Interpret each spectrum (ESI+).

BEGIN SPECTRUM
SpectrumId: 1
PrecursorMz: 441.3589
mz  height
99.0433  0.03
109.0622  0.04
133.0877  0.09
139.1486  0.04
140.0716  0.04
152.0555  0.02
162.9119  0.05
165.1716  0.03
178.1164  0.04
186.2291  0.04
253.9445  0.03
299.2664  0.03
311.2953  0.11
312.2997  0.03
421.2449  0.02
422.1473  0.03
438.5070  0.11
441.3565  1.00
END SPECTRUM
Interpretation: Best ion formula, uncertain: C26H49O5+. A better scan would help confirm this. Observed at 478 s.

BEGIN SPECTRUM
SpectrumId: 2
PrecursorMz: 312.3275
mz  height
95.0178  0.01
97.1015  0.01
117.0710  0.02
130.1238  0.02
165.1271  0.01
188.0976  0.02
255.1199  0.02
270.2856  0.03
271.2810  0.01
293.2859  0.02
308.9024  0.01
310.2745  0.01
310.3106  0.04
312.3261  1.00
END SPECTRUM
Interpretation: Best ion formula, uncertain: C20H42NO+. A better scan would help confirm this. Observed at 483 s.

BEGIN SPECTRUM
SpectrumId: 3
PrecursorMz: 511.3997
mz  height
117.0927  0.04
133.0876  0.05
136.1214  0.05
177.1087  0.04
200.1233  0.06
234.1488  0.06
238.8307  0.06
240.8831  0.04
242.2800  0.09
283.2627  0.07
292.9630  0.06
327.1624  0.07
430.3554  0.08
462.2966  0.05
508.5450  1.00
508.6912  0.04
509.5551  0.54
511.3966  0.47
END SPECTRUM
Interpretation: Best ion formula, uncertain: C28H56NaO6+. A better scan would help confirm this. Much of the strong signal is not assigned to this ion. Observed at 521 s.

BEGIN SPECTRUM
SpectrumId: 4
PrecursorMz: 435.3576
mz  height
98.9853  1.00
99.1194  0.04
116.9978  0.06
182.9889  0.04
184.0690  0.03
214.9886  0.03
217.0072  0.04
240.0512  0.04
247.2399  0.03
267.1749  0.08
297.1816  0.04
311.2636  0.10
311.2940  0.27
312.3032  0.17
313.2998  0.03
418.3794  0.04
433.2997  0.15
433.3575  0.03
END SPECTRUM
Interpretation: The ion is C24H52O4P+. A better scan would help confirm this. Observed at 491 s.

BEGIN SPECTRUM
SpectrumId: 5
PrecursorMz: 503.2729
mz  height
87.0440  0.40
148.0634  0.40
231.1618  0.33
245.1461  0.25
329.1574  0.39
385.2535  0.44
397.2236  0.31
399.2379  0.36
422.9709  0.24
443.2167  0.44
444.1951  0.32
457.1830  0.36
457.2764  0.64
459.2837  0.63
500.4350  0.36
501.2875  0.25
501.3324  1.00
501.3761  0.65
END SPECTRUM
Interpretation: Mass differences fit CO2 to 459.2837. Small ions: 87.0440 C4H7O2+. No formula scored well. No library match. Observed at 559 s.

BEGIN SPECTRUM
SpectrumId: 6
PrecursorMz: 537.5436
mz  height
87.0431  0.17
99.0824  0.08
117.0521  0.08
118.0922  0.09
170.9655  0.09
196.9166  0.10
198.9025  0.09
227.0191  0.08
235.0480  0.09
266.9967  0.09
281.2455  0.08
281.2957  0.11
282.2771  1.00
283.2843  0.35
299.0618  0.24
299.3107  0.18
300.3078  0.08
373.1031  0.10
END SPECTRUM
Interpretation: Small ions: 87.0431 C4H7O2+. No formula scored well. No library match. Observed at 552 s.

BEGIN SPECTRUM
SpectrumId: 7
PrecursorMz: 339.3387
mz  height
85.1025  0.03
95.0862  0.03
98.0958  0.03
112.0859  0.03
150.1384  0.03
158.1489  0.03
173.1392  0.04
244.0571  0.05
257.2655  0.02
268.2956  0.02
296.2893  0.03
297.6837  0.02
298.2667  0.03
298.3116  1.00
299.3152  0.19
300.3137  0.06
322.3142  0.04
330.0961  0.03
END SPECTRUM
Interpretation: Candidate ion formulas, none certain: C21H43N2O+ (38% of fragment height). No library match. Observed at 494 s.

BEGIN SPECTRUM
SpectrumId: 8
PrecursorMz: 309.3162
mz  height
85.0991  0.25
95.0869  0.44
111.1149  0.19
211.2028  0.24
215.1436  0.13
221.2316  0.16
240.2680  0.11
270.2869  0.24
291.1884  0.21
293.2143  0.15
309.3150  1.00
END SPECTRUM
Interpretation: The ion is C21H41O+. A better scan would help confirm this. Observed at 485 s.

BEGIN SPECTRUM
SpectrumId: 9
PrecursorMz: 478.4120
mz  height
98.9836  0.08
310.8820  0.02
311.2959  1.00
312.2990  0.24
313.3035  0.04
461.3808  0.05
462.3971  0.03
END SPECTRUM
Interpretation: The ion is C26H56NO6+. Much of the strong signal is not assigned to this ion. Observed at 489 s.

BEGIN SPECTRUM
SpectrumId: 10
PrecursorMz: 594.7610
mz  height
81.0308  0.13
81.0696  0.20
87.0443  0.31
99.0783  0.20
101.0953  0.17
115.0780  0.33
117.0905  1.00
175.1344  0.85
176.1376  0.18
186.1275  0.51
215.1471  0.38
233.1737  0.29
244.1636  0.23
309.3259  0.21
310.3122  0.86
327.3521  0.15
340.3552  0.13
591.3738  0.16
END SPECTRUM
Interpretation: Small ions: 87.0443 C4H7O2+, 81.0696 C6H9+. No formula scored well. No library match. Observed at 548 s.

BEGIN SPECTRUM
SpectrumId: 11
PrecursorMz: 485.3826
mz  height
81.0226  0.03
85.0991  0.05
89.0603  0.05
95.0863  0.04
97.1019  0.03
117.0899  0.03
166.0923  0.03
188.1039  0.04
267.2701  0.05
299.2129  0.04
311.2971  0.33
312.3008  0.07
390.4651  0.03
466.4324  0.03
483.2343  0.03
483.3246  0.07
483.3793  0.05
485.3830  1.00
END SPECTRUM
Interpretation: Best ion formula, uncertain: C28H53O6+. A better scan would help confirm this. Observed at 476 s.

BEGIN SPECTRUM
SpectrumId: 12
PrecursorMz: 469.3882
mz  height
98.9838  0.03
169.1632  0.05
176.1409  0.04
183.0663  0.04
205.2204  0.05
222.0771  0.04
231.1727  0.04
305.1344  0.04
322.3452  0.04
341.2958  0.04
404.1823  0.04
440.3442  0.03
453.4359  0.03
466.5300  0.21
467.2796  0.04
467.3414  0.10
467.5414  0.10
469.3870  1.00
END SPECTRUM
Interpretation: Best ion formula, uncertain: C26H54NaO5+. Another ion of the same compound would help confirm this. Observed at 512 s.

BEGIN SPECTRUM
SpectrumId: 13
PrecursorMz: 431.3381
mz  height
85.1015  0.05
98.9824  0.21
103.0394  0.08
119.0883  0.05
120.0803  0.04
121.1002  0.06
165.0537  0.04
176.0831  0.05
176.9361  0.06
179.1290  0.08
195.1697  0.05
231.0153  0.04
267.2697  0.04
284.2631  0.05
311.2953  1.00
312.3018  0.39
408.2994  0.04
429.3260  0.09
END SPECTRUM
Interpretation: C24H47O6+; most likely C24H46O6 as [M+H]+. No structure assigned. Estimated probability 0.78. Observed at 483 s.
Chance of each structure for C24H46O6 [M+H]+: 2-[2-(2-octadecanoyloxyethoxy)ethoxy]acetic acid, CCCCCCCCCCCCCCCCCC(=O)OCCOCCOCC(=O)O (48%); Sorbitan stearate, CCCCCCCCCCCCCCCCCC(=O)OCC(O)C1OCC(O)C1O (5%); not listed (47%)
Peak assignments: 311.2953 = C20H39O2+; 165.0537 = C9H9O3+; 121.1002 = C9H13+; 103.0394 = C4H7O3+; 85.1015 = C6H13+

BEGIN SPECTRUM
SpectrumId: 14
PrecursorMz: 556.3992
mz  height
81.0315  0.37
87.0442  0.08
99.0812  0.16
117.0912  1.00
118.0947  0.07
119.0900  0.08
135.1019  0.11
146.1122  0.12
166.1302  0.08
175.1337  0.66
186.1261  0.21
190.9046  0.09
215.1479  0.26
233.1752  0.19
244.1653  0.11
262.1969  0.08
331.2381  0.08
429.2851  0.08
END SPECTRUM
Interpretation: Small ions: 135.1019 C6H15O3+, 117.0912 C6H13O2+, 99.0812 C6H11O+, 87.0442 C4H7O2+. No formula scored well. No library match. Observed at 530 s.

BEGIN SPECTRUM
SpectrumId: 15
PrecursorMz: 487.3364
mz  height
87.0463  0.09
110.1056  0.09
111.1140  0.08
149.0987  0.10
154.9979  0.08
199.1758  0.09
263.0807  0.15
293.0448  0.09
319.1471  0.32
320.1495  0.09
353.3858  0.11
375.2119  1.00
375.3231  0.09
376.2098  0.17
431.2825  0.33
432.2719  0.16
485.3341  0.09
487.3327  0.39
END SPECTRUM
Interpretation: Best ion formula, uncertain: C30H48O3P+. A better scan would help confirm this. Observed at 515 s.

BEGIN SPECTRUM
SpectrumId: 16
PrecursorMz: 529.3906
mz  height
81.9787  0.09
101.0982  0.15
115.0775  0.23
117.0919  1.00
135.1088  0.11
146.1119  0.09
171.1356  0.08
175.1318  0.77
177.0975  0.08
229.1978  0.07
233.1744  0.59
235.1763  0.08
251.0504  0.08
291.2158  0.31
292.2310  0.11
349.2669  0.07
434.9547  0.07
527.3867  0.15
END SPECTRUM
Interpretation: Best ion formula, uncertain: C33H53O5+. A better scan would help confirm this. Observed at 518 s.

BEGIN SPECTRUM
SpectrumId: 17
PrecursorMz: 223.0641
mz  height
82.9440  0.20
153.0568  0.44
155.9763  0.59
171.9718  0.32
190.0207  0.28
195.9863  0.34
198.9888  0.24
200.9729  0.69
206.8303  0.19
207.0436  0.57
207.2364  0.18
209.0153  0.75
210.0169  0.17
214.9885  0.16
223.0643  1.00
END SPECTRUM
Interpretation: Reads as siloxane background ion. A better scan would help confirm this. Estimated probability 0.93. Observed at 487 s.

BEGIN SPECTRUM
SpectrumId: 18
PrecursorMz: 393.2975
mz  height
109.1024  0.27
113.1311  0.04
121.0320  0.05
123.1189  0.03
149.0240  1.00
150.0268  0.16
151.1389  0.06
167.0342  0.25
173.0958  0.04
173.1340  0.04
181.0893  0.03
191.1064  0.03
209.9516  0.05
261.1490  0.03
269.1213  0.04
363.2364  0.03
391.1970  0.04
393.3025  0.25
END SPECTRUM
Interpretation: Best ion formula, uncertain: C24H41O4+. A better scan would help confirm this. Observed at 501 s.

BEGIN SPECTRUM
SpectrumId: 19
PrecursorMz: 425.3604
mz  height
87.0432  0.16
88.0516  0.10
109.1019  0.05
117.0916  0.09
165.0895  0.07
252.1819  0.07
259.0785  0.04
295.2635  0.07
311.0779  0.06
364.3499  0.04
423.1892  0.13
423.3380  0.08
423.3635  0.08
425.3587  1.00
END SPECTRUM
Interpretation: Best ion formula, uncertain: C26H49O4+. A better scan would help confirm this. Observed at 513 s.

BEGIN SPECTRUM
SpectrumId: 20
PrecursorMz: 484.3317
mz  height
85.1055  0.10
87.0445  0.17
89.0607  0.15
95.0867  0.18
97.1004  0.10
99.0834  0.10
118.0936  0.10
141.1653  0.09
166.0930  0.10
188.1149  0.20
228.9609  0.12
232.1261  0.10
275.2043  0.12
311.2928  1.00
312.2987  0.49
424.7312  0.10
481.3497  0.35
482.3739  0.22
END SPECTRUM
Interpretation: Small ions: 97.1004 C7H13+, 87.0445 C4H7O2+. No formula scored well. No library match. Observed at 475 s.

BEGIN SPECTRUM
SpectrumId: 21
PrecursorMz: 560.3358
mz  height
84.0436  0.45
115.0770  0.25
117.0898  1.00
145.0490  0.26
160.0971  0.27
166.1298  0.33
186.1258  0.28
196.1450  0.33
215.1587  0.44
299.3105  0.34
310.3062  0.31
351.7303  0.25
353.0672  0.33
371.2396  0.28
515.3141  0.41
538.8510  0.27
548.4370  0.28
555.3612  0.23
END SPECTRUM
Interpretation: Mass differences fit CH3NO to 515.3141. Small ions: 160.0971 C7H14NO3+, 84.0436 C4H6NO+. No formula scored well. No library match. Observed at 533 s.

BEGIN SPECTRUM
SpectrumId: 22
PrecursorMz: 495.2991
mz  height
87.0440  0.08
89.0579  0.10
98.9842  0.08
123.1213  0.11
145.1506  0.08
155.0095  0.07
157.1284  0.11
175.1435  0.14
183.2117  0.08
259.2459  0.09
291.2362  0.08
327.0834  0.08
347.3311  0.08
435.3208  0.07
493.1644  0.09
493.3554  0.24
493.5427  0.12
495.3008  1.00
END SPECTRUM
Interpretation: The ion is C29H45NaO3P+. Another ion of the same compound would help confirm this. Observed at 502 s.

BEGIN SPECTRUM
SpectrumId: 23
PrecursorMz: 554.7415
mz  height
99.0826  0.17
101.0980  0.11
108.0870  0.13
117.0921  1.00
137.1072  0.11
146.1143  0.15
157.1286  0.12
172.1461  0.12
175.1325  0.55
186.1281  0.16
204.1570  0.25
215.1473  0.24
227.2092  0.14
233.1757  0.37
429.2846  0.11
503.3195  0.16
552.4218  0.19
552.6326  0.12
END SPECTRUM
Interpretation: Small ions: 137.1072 C8H13N2+. No formula scored well. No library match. Observed at 530 s.

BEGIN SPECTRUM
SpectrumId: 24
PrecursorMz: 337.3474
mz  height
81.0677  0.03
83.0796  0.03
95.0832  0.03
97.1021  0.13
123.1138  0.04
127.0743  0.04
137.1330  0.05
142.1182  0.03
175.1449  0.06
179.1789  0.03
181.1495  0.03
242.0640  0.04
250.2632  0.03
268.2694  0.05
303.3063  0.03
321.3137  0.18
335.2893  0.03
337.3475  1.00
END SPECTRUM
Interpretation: Best ion formula, uncertain: C23H45O+. Observed at 519 s.

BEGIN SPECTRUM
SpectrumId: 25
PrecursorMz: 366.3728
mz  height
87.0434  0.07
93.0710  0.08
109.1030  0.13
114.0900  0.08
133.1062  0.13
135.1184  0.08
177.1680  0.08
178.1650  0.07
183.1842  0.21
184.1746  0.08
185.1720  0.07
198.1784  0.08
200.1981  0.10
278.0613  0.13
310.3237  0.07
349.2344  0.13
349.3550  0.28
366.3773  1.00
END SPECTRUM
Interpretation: Small ions: 87.0434 C4H7O2+. No formula scored well. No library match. Observed at 536 s.

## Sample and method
Source: Homo sapiens
Instrument: maXis impact HD
Study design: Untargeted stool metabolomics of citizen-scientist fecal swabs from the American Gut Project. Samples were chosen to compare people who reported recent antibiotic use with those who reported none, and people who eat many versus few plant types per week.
Material: stool (fecal swab)
Extract: 90% ethanol-water
Method: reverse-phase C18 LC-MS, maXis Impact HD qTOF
Project: American Gut Phase 1 - Metabolomics
Repository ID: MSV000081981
